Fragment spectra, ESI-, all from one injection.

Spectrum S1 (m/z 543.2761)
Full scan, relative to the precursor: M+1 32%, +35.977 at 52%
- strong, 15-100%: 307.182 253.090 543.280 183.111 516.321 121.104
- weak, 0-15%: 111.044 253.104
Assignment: Ion formula probably C27H43O11-. A better scan would help confirm this. Much of the strong signal is not assigned to this ion. tR 129 s. Collision energy 30.

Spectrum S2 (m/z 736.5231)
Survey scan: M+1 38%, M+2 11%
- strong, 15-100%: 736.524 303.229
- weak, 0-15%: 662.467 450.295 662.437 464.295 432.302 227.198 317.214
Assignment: Ion C42H75NO7P-, likely [M-H]- of C42H76NO7P; structure open. Likely class: Glycerophospholipids. tR 129 s. Collision energy 30.
Peak formulas, by exact mass: m/z 303.229 C20H31O2- | m/z 450.295 C22H45NO6P- | m/z 736.524 C42H75NO7P- precursor

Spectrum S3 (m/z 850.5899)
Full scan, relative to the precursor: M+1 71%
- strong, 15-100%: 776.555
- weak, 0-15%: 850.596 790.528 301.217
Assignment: Probably PC O-38:6, C46H82NO7P, as [M+CH3COO]-. A better scan would help confirm this. tR 129 s. Collision energy 30.
Peak formulas, by exact mass: m/z 776.555 C45H79NO7P- | m/z 850.596 C48H85NO9P- precursor

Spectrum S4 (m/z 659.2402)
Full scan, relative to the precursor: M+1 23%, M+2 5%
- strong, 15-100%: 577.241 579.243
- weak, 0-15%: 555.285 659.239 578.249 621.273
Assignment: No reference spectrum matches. Formula candidates: C30H44O14P- (score 0.30, explains 94%). tR 130 s. Collision energy 30.

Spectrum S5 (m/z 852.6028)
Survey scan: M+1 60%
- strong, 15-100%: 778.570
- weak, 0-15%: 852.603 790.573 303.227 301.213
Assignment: Probably PC O-38:5, C46H84NO7P, as [M+CH3COO]-. tR 130 s. Collision energy 30.
Peak formulas, by exact mass: m/z 778.570 C45H81NO7P- | m/z 852.603 C48H87NO9P- precursor

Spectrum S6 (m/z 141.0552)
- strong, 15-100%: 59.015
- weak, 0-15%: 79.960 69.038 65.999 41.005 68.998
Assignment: Ion C7H9O3-, likely [M-H]- of C7H10O3; structure open. The spectrum may be mixed. tR 130 s. Collision energy 30.
Peak formulas, by exact mass: m/z 59.015 C2H3O2-

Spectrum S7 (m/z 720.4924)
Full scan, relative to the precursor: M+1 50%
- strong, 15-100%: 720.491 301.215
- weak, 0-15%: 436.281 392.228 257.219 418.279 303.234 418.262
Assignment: Tentatively the lipid PE O-36:6 (C41H72NO7P, [M-H]-). tR 131 s. Collision energy 30.
Peak formulas, by exact mass: m/z 301.215 C20H29O2- | m/z 436.281 C21H43NO6P- | m/z 720.491 C41H71NO7P- precursor

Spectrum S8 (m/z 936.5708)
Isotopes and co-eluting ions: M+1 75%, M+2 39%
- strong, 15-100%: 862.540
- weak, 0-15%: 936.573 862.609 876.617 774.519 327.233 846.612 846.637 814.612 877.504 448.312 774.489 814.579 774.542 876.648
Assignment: Ion formula probably C51H85NO12P-. The selected precursor is its M+2 isotope peak. tR 131 s. Collision energy 30.

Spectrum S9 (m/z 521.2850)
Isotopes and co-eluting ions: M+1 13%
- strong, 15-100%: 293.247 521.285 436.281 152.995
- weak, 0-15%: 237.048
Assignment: Tentatively the lipid LPG 19:2 (C25H47O9P, [M-H]-). tR 131 s. Collision energy 30.
Peak formulas, by exact mass: m/z 152.995 C3H6O5P- | m/z 293.247 C19H33O2- | m/z 521.285 C25H46O9P- precursor

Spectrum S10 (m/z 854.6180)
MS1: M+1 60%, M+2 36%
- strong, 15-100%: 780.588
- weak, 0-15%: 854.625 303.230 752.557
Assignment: Ion C48H89NO9P-, likely [M+CH3COO]- of C46H86NO7P; structure open. Likely class: Glycerophospholipids. A better scan would help confirm this. tR 131 s. Collision energy 30.
Peak formulas, by exact mass: m/z 780.588 C45H83NO7P- | m/z 854.625 C48H89NO9P- precursor

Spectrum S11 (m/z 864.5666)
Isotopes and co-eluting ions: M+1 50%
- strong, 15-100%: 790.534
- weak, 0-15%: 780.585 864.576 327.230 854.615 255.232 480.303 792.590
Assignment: Probably PC 38:6, C46H80NO8P, as [M+CH3COO]-. tR 131 s. Collision energy 30.
Peak formulas, by exact mass: m/z 790.534 C45H77NO8P- | m/z 864.576 C48H83NO10P- precursor

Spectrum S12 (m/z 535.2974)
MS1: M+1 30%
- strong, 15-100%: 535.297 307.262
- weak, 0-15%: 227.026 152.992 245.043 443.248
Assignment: Tentatively the lipid LPG 20:2 (C26H49O9P, [M-H]-). A better scan would help confirm this. tR 132 s. Collision energy 30.
Peak formulas, by exact mass: m/z 307.262 C20H35O2- | m/z 535.297 C26H48O9P- precursor

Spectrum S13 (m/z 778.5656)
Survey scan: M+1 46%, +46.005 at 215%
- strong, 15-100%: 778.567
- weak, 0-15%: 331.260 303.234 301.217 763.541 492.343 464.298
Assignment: Ion C45H81NO7P-, likely [M-H]- of C45H82NO7P; structure open. Likely class: Glycerophospholipids. tR 132 s. Collision energy 30.
Peak formulas, by exact mass: m/z 301.217 C20H29O2- | m/z 303.234 C20H31O2- | m/z 331.260 C22H35O2- | m/z 492.343 C25H51NO6P- | m/z 778.567 C45H81NO7P- precursor

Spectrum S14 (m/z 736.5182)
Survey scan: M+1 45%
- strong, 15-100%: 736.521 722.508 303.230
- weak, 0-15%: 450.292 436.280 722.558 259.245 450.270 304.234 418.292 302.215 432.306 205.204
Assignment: Ion C42H75NO7P-, likely [M-H]- of C42H76NO7P; structure open. tR 133 s. Collision energy 30.
Peak formulas, by exact mass: m/z 303.230 C20H31O2- | m/z 436.280 C21H43NO6P- | m/z 722.508 C41H73NO7P- | m/z 736.521 C42H75NO7P- precursor

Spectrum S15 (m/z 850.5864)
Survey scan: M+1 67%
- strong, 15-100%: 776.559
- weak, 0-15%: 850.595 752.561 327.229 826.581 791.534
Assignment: Probably PC O-38:6, C46H82NO7P, as [M+CH3COO]-. tR 133 s. Collision energy 30.

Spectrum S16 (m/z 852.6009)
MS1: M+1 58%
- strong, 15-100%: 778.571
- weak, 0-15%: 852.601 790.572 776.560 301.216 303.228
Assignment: Probably PC O-38:6, C46H82NO7P, as [M+CH3COO]-. The selected precursor is its M+2 isotope peak. tR 133 s. Collision energy 30.

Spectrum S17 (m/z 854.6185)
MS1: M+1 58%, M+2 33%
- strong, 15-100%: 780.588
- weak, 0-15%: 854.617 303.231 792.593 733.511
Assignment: Ion C48H89NO9P-, likely [M+CH3COO]- of C46H86NO7P; structure open. Likely class: Glycerophospholipids. tR 133 s. Collision energy 30.

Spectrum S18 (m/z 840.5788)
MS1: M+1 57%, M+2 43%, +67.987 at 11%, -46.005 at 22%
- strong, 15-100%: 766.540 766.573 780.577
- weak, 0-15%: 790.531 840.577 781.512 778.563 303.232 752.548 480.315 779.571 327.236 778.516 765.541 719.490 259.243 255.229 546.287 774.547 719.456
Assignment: Ion formula probably C46H83NO10P-. Likely class: Glycerophospholipids. A better scan would help confirm this. tR 134 s. Collision energy 30.
Peak formulas, by exact mass: m/z 303.232 C20H31O2- | m/z 766.573 C44H81NO7P- | m/z 790.531 C45H77NO8P- | m/z 840.577 C46H83NO10P- precursor

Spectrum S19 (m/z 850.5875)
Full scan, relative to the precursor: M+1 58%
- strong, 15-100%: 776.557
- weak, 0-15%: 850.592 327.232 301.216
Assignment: Probably PC O-38:6, C46H82NO7P, as [M+CH3COO]-. tR 134 s. Collision energy 30.
Peak formulas, by exact mass: m/z 776.557 C45H79NO7P- | m/z 850.592 C48H85NO9P- precursor

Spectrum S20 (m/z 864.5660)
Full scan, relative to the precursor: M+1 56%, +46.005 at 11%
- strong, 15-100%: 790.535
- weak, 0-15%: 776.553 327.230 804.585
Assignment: Probably PC 38:6, C46H80NO8P, as [M+CH3COO]-. tR 134 s. Collision energy 30.
Peak formulas, by exact mass: m/z 790.535 C45H77NO8P-

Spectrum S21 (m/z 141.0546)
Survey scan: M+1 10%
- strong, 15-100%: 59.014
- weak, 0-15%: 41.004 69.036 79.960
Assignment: Ion C7H9O3-, likely [M-H]- of C7H10O3; structure open. tR 134 s. Collision energy 30.
Peak formulas, by exact mass: m/z 41.004 C2HO- | m/z 59.014 C2H3O2- | m/z 69.036 C4H5O-

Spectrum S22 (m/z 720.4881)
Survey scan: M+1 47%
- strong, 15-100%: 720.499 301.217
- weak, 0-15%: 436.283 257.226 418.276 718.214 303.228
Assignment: Tentatively the lipid PE O-36:6 (C41H72NO7P, [M-H]-). tR 135 s. Collision energy 30.
Peak formulas, by exact mass: m/z 257.226 C19H29- | m/z 301.217 C20H29O2- | m/z 436.283 C21H43NO6P- | m/z 720.499 C41H71NO7P- precursor

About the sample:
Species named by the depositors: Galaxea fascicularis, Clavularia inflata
Instrument: ABI Sciex 6600 TripleTOF
Material: whole coral holobiont
Method: HILIC, negative mode
Treatment: control (27 °C)
Time: 72 h
Run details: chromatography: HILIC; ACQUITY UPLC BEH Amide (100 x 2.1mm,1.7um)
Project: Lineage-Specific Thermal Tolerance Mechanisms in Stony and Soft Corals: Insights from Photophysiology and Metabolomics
